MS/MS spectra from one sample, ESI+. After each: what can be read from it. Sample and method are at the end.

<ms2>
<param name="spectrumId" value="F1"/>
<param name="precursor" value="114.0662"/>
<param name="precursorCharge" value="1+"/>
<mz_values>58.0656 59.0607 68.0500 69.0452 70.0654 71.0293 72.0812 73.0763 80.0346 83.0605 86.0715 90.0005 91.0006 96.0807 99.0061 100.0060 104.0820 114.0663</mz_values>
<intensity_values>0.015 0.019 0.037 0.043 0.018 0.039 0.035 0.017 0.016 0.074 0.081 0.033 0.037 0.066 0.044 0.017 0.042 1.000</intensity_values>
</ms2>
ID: Composition C4H8N3O+; not identified further. This scan alone may not settle the call. Retention time: 8.6 min.

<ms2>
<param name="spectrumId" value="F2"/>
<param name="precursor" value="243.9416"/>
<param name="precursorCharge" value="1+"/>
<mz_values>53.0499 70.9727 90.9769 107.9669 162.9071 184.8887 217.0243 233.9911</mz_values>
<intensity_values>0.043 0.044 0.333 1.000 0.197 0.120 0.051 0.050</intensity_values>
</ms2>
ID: Likely inorganic or metal-containing ion. Confidence 0.80. Retention time: 8.5 min.

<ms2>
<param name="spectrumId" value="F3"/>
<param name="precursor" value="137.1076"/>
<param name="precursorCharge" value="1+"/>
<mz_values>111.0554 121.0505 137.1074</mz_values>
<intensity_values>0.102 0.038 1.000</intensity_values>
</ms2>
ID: Ion formula probably C8H13N2+. This scan alone may not settle the call. Retention time: 8.5 min.

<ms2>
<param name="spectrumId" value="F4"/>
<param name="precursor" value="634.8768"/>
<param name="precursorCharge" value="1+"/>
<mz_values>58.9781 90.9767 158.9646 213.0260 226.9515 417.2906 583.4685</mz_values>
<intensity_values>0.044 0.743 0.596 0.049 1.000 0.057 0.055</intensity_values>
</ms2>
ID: Likely inorganic or metal-containing ion. Confidence 0.80. Retention time: 8.5 min.

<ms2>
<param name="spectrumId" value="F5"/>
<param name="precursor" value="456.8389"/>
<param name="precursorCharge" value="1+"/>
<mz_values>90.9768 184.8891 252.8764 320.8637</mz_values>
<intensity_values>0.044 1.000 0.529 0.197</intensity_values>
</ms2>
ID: Likely inorganic or metal-containing ion. Confidence 0.80. Retention time: 8.5 min.

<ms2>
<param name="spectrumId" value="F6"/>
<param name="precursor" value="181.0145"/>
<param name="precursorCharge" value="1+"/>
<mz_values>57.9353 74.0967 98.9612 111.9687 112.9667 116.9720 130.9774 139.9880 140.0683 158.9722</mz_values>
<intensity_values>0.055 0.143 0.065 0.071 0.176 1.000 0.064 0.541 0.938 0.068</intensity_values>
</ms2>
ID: Likely inorganic or metal-containing ion. Confidence 0.80. Retention time: 8.6 min.

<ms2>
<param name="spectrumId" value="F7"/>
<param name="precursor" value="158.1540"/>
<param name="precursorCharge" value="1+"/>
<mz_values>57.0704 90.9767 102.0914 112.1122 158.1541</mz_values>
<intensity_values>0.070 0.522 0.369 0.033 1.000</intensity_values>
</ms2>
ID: Likely formula C9H19NO ([M+H]+, ion C9H20NO+). Retention time: 8.6 min.

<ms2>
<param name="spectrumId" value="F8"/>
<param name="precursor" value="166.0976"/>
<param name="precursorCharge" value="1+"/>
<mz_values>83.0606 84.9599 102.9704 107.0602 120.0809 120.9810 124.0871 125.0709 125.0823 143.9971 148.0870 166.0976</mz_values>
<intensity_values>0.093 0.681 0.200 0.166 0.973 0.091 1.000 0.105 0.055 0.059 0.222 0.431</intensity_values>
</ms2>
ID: Likely formula C8H11N3O ([M+H]+, ion C8H12N3O+). Retention time: 8.5 min.

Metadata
Run details: blank injection
